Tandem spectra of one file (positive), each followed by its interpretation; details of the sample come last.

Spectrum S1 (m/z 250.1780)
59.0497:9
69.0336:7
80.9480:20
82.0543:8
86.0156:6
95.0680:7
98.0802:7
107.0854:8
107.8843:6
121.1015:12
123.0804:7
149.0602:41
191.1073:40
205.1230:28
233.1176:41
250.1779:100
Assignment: Composition C13H25NNaO2+; not identified further. This ion alone may not settle the call. Much of the strong signal is not assigned to this ion. RT = 5.1 min

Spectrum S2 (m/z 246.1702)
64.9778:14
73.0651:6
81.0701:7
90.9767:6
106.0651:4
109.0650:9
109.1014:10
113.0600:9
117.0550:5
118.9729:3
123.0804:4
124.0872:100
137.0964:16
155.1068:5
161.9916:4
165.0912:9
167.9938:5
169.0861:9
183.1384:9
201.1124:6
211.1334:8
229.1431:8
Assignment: Ion formula probably C12H24NO4+. RT = 5.1 min

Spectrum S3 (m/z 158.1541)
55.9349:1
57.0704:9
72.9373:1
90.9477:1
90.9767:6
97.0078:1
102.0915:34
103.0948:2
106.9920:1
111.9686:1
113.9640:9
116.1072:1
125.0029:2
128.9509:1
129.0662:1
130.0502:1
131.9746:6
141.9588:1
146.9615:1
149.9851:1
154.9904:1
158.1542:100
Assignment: Likely formula C9H19NO ([M+H]+, ion C9H20NO+). Confidence 0.83. RT = 5.2 min.
Fragment ions: 57.0704 C4H9+ loss of C5H11NO; 102.0915 C5H12NO+ loss of C4H8; 116.1072 C6H14NO+ loss of C3H6; 158.1542 C9H20NO+ precursor
Candidates for C9H19NO [M+H]+, with the chance of each: N-(2-methylpropyl)pentanamide, CCCCC(=O)NCC(C)C, p=0.11; 3-methyl-N-(2-methylpropyl)butanamide, CC(C)CNC(=O)CC(C)C, p=0.08; N,N-dibutylformamide, CCCCN(C=O)CCCC, p=0.04; none of these, p=0.77

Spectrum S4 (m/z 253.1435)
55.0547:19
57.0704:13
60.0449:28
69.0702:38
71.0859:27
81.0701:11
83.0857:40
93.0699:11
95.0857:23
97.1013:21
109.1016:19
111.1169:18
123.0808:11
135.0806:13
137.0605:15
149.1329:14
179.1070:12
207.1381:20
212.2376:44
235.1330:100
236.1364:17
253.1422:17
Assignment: Likely formula C14H20O4 ([M+H]+, ion C14H21O4+). Confidence 0.85. RT = 5.4 min.
Fragment ions: 55.0547 C4H7+ loss of C10H14O4; 57.0704 C4H9+ loss of C10H12O4; 69.0702 C5H9+ loss of C9H12O4; 71.0859 C5H11+ loss of C9H10O4; 81.0701 C6H9+ loss of C8H12O4; 83.0857 C6H11+ loss of C8H10O4; 93.0699 C7H9+ loss of C7H12O4; 95.0857 C7H11+ loss of C7H10O4; 97.1013 C7H13+ loss of C7H8O4; 109.1016 C8H13+ loss of C6H8O4; 111.1169 C8H15+ loss of C6H6O4; 123.0808 C8H11O+ loss of C6H10O3; 135.0806 C9H11O+ loss of C5H10O3; 137.0605 C8H9O2+ loss of C6H12O2; 149.1329 C11H17+ loss of C3H4O4; 179.1070 C11H15O2+ loss of C3H6O2; 207.1381 C13H19O2+ loss of CH2O2; 235.1330 C14H19O3+ loss of H2O; 253.1422 C14H21O4+ precursor

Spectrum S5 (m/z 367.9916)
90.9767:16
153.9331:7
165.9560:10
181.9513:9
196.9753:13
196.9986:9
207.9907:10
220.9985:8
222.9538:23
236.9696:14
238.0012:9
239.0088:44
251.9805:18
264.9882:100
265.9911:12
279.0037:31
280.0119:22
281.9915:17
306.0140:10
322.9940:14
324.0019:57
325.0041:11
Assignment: Likely metal adduct ion. Confidence 0.78. RT = 5.1 min

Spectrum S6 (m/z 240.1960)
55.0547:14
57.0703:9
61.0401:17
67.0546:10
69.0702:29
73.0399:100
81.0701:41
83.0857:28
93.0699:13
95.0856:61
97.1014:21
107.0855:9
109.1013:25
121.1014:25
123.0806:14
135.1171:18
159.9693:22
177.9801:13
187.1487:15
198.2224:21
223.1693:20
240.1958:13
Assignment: Likely formula C14H22O2 ([M+NH4]+, ion C14H26NO2+). Confidence 0.81. RT = 5.3 min.
Fragment ions: 55.0547 C4H7+ loss of C10H19NO2; 57.0703 C4H9+ loss of C10H17NO2; 67.0546 C5H7+ loss of C9H19NO2; 69.0702 C5H9+ loss of C9H17NO2; 81.0701 C6H9+ loss of C8H17NO2; 83.0857 C6H11+ loss of C8H15NO2; 93.0699 C7H9+ loss of C7H17NO2; 95.0856 C7H11+ loss of C7H15NO2; 97.1014 C7H13+ loss of C7H13NO2; 107.0855 C8H11+ loss of C6H15NO2; 109.1013 C8H13+ loss of C6H13NO2; 121.1014 C9H13+ loss of C5H13NO2; 123.0806 C8H11O+ loss of C6H15NO; 135.1171 C10H15+ loss of C4H11NO2; 187.1487 C14H19+ loss of 2 H2O + NH3; 223.1693 C14H23O2+ loss of NH3; 240.1958 C14H26NO2+ precursor

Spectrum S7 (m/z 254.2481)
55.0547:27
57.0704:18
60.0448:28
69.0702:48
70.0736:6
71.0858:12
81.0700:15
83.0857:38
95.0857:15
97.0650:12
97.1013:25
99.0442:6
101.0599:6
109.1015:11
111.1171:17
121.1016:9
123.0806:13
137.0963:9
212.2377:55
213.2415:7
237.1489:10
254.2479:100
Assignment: Likely formula C16H31NO ([M+H]+, ion C16H32NO+). Confidence 0.78. RT = 5.2 min.
Fragment ions: 55.0547 C4H7+ loss of C12H25NO; 57.0704 C4H9+ loss of C12H23NO; 60.0448 C2H6NO+ loss of C14H26; 69.0702 C5H9+ loss of C11H23NO; 71.0858 C5H11+ loss of C11H21NO; 81.0700 C6H9+ loss of C10H23NO; 83.0857 C6H11+ loss of C10H21NO; 95.0857 C7H11+ loss of C9H21NO; 97.0650 C6H9O+ loss of C10H23N; 97.1013 C7H13+ loss of C9H19NO; 109.1015 C8H13+ loss of C8H19NO; 111.1171 C8H15+ loss of C8H17NO; 121.1016 C9H13+ loss of C7H19NO; 123.0806 C8H11O+ loss of C8H21N; 137.0963 C9H13O+ loss of C7H19N; 212.2377 C14H30N+ loss of C2H2O; 254.2479 C16H32NO+ precursor

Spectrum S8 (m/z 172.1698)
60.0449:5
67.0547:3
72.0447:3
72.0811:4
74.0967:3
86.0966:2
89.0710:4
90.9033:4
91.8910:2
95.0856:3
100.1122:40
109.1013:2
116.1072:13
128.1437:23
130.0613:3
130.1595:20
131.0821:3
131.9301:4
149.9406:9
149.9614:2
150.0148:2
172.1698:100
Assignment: Likely formula C10H21NO ([M+H]+, ion C10H22NO+). Confidence 0.88. RT = 5.3 min.
Fragment ions: 60.0449 C2H6NO+ loss of C8H16; 67.0547 C5H7+ loss of C5H15NO; 72.0447 C3H6NO+ loss of C7H16; 72.0811 C4H10N+ loss of C6H12O; 74.0967 C4H12N+ loss of C6H10O; 86.0966 C5H12N+ loss of C5H10O; 95.0856 C7H11+ loss of C3H11NO; 100.1122 C6H14N+ loss of C4H8O; 109.1013 C8H13+ loss of C2H9NO; 116.1072 C6H14NO+ loss of C4H8; 128.1437 C8H18N+ loss of C2H4O; 130.1595 C8H20N+ loss of C2H2O; 172.1698 C10H22NO+ precursor

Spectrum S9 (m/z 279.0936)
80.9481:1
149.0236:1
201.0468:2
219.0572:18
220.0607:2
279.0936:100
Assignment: Ion formula probably C18H16OP+. RT = 5.2 min

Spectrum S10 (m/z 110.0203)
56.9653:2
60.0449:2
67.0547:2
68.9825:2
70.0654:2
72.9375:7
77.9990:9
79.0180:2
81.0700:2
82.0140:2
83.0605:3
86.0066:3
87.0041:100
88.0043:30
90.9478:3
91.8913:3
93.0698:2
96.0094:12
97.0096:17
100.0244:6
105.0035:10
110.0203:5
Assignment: Reads as magnesium adduct ion (MgC2H4N3O+). Confidence 0.91. RT = 5.1 min

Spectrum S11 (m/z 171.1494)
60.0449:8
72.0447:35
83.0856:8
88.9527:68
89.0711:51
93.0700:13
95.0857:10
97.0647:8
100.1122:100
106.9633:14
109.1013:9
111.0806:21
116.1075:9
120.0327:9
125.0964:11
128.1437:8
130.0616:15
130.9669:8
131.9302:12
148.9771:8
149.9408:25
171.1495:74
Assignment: Likely formula C9H18N2O ([M+H]+, ion C9H19N2O+). Confidence 0.83. RT = 5.3 min.
Fragment ions: 60.0449 C2H6NO+ loss of C7H13N; 72.0447 C3H6NO+ loss of C6H13N; 83.0856 C6H11+ loss of C3H8N2O; 89.0711 C3H9N2O+ loss of C6H10; 93.0700 C7H9+ loss of C2H10N2O; 95.0857 C7H11+ loss of C2H8N2O; 97.0647 C6H9O+ loss of C3H10N2; 100.1122 C6H14N+ loss of C3H5NO; 109.1013 C8H13+ loss of CH6N2O; 111.0806 C7H11O+ loss of C2H8N2; 116.1075 C6H14NO+ loss of C3H5N; 125.0964 C8H13O+ loss of CH6N2; 128.1437 C8H18N+ loss of HNCO; 171.1495 C9H19N2O+ precursor

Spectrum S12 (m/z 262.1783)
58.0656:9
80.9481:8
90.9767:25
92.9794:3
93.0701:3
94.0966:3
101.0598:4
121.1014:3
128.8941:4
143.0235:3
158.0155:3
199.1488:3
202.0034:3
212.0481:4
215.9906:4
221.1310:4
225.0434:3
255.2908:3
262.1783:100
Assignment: Likely inorganic or metal-containing ion. A better scan would help confirm this. Confidence 0.78. RT = 5.3 min

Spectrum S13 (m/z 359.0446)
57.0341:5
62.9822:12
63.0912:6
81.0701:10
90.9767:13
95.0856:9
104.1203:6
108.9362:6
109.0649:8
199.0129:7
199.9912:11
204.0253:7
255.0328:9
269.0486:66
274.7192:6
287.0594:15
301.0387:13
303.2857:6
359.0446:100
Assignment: By mass alone: 95.0856 C7H11+, 81.0701 C6H9+, 57.0341 C3H5O+. Candidate ion formulas, none certain: C15H11N4O5S+ (66% of fragment height). RT = 5.1 min

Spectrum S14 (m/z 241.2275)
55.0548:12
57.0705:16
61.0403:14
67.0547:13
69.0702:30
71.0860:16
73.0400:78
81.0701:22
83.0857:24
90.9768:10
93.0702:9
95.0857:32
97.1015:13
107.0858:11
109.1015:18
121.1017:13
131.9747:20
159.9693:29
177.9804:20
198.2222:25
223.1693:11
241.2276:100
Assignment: Ion formula probably C14H29N2O+. Confidence 0.79. RT = 5.3 min.
Fragment ions: 55.0548 C4H7+ loss of C10H22N2O; 57.0705 C4H9+ loss of C10H20N2O; 67.0547 C5H7+ loss of C9H22N2O; 69.0702 C5H9+ loss of C9H20N2O; 71.0860 C5H11+ loss of C9H18N2O; 73.0400 C2H5N2O+ loss of C12H24; 81.0701 C6H9+ loss of C8H20N2O; 83.0857 C6H11+ loss of C8H18N2O; 93.0702 C7H9+ loss of C7H20N2O; 95.0857 C7H11+ loss of C7H18N2O; 97.1015 C7H13+ loss of C7H16N2O; 107.0858 C8H11+ loss of C6H18N2O; 109.1015 C8H13+ loss of C6H16N2O; 121.1017 C9H13+ loss of C5H16N2O; 198.2222 C13H28N+ loss of HNCO; 241.2276 C14H29N2O+ precursor

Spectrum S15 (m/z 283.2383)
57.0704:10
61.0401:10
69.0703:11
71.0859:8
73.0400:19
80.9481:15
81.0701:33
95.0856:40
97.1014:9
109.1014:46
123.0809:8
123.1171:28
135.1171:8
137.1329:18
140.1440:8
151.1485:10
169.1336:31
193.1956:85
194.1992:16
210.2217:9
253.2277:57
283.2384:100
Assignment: Likely formula C16H30N2O2 ([M+H]+, ion C16H31N2O2+). Confidence 0.85. RT = 5.2 min.
Fragment ions: 57.0704 C4H9+; 69.0703 C5H9+; 71.0859 C5H11+; 73.0400 C2H5N2O+; 81.0701 C6H9+; 95.0856 C7H11+ loss of C9H20N2O2; 97.1014 C7H13+ loss of C9H18N2O2; 109.1014 C8H13+ loss of C8H18N2O2; 123.0809 C8H11O+ loss of C8H20N2O; 123.1171 C9H15+ loss of C7H16N2O2; 135.1171 C10H15+ loss of C6H16N2O2; 137.1329 C10H17+ loss of C6H14N2O2; 140.1440 C9H18N+ loss of C7H13NO2; 151.1485 C11H19+ loss of C5H12N2O2; 169.1336 C9H17N2O+ loss of C7H14O; 193.1956 C14H25+ loss of C2H6N2O2; 210.2217 C14H28N+ loss of C2H3NO2; 253.2277 C15H29N2O+ loss of CH2O; 283.2384 C16H31N2O2+ precursor

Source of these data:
Organism or sample type: Rattus norvegicus
Mass spectrometer: Q Exactive
Sex: female
Title: Nicotine Feeding Response Metabolomics
Accession: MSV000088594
